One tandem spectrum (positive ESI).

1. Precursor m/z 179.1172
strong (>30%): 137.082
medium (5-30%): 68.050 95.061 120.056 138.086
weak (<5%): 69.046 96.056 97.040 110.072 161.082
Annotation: Ion formula probably C10H15N2O+. Another ion of the same compound would help confirm this. Retention time: 12.1 min.

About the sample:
Study organism: Law enforcement seizures, Powder
Preparation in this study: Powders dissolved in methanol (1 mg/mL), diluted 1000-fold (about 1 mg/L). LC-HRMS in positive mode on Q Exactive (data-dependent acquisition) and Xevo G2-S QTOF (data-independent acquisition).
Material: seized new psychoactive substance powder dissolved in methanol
Extract: methanol
Data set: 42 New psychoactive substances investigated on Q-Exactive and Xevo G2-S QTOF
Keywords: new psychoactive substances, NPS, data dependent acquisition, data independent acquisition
